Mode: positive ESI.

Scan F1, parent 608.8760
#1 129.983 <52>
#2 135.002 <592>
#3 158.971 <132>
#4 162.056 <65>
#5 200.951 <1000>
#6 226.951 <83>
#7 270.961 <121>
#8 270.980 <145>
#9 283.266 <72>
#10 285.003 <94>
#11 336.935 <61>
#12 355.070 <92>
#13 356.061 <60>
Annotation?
Reads as inorganic or metal-containing ion. tR 10.6 min.

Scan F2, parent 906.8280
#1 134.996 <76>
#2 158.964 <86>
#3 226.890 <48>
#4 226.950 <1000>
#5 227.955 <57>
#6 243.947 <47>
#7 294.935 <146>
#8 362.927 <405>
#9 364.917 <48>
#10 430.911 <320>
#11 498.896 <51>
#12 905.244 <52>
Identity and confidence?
Likely salt cluster ion: C13H13O26Na14+. tR 10.5 min.

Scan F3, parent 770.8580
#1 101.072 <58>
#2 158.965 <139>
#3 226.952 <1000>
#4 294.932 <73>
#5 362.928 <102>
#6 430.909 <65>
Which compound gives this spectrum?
Likely salt cluster ion: C11H7O18F6Na10+. tR 10.3 min.

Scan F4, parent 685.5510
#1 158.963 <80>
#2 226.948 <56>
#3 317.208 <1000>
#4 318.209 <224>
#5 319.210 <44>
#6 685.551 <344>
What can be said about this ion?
Probably CE 18:3;O, C45H74O3, as [M+Na]+. This scan alone may not settle the call. tR 10.8 min.

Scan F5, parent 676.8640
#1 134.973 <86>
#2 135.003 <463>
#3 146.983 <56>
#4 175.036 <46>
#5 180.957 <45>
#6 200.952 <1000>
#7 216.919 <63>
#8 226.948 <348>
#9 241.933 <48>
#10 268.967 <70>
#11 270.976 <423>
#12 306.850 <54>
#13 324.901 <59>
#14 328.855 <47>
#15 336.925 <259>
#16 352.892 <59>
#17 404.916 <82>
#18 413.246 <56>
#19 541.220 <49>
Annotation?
Reads as inorganic or metal-containing ion. tR 10.4 min.

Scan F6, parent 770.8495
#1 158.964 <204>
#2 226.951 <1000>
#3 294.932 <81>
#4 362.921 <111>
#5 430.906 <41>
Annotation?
Likely salt cluster ion: C11H7O18F6Na10+. tR 10.3 min.

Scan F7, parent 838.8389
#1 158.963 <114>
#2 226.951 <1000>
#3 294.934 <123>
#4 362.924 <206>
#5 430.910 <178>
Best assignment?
Likely salt cluster ion: C12H8O20F6Na11+. tR 10.5 min.

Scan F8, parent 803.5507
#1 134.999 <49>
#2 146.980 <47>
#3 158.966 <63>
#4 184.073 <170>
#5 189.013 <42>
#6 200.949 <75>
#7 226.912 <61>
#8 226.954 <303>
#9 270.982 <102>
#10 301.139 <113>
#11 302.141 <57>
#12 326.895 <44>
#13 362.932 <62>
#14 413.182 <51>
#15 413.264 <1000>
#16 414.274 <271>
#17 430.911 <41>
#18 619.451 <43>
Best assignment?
Tentative composition C48H76NaO8+. This scan alone may not settle the call. tR 10.1 min.
Peaks: 301.139 C16H22NaO4+; 189.013 C8H6NaO4+

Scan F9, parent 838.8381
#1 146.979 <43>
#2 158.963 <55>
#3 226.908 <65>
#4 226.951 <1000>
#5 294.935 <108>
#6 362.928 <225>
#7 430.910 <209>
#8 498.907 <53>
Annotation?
Likely salt cluster ion: C12H8O20F6Na11+. tR 11.0 min.

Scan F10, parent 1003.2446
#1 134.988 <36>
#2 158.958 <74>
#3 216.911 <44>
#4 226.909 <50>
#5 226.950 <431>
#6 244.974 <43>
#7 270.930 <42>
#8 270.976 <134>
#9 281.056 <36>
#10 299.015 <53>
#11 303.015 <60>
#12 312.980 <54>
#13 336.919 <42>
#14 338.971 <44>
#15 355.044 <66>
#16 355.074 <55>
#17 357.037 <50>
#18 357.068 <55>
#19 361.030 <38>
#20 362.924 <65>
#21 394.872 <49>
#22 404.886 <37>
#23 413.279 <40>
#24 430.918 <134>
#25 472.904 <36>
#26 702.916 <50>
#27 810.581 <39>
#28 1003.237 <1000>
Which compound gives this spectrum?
Reads as siloxane background ion. This scan alone may not settle the call. tR 10.2 min.

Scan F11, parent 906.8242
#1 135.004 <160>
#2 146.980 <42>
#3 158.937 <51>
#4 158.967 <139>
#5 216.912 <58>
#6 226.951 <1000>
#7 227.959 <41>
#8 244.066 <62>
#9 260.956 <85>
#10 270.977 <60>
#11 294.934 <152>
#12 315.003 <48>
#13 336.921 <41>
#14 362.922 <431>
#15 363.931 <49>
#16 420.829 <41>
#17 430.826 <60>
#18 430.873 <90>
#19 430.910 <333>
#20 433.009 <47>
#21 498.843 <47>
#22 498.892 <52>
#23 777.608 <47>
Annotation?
Likely salt cluster ion: C13H13O26Na14+. This scan alone may not settle the call. tR 10.0 min.

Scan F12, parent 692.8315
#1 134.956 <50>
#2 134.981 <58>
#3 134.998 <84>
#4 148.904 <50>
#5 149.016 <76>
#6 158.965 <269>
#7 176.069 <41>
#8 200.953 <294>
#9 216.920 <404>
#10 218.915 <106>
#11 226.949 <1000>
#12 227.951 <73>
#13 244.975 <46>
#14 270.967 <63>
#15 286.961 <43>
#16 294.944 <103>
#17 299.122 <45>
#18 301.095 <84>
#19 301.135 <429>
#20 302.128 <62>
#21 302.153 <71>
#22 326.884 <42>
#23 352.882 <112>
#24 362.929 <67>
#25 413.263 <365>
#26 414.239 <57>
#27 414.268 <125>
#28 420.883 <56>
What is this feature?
Reads as inorganic or metal-containing ion. This scan alone may not settle the call. tR 10.2 min.

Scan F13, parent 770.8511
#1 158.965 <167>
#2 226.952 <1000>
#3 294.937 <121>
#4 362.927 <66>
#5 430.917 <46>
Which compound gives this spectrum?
Likely salt cluster ion: C11H7O18F6Na10+. tR 10.8 min.

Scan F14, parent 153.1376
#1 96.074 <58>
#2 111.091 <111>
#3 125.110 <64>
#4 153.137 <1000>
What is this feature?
Ion formula C9H17N2+; adduct and structure open. This scan alone may not settle the call. tR 10.4 min.

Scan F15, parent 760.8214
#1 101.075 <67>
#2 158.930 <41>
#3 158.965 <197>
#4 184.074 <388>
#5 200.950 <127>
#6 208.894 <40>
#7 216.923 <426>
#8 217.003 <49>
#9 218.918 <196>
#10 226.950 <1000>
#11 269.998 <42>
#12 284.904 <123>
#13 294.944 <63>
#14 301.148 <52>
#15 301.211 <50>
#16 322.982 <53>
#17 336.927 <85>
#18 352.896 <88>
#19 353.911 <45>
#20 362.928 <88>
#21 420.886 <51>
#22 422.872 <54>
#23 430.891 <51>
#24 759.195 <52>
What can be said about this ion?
Likely salt cluster ion: C10H10O20ClNa12+. tR 10.0 min.

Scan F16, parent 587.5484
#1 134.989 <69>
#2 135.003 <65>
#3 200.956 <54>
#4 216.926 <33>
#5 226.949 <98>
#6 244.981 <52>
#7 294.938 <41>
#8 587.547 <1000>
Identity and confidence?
Reads as inorganic or metal-containing ion. tR 10.6 min.

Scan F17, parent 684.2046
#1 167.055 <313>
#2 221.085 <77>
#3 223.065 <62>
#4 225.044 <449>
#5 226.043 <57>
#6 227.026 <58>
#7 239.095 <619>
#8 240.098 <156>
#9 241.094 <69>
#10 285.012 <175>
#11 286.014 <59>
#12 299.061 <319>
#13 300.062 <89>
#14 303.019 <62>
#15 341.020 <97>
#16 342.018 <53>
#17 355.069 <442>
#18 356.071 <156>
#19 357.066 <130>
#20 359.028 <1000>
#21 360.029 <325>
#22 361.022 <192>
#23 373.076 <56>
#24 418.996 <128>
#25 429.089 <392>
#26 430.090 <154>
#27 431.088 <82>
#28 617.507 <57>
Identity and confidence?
Reads as siloxane background ion. tR 10.3 min.

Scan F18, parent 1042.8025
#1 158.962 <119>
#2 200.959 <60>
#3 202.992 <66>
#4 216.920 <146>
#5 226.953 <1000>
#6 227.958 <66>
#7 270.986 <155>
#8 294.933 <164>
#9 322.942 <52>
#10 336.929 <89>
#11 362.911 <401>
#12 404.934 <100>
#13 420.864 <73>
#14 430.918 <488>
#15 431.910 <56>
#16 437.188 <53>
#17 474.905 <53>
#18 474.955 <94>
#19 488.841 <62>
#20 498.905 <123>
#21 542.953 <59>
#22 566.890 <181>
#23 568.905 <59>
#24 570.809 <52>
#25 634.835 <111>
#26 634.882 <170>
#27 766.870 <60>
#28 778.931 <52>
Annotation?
Tentative composition C64H109NNaO8+. Another ion of the same compound would help confirm this. Some main peaks are unassigned, so the spectrum may be mixed. tR 10.1 min.

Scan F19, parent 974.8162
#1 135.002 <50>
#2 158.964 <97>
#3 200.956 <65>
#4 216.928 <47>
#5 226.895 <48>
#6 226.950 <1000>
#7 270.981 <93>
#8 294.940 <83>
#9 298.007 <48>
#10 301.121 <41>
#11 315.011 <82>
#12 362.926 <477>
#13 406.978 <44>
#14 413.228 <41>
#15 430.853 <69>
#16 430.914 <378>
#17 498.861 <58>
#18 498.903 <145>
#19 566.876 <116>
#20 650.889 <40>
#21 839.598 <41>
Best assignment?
Tentative composition C63H108NO6+. This scan alone may not settle the call. Some main peaks are unassigned, so the spectrum may be mixed. tR 10.2 min.

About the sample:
Source given for the study: animalia
MS platform: maXis
Preparation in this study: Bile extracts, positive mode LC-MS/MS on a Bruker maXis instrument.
Method: positive mode LC-MS/MS, maXis
Material: bile
Project: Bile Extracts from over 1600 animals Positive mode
Tags: Bile Acids, Animals, Bile Salts
MassIVE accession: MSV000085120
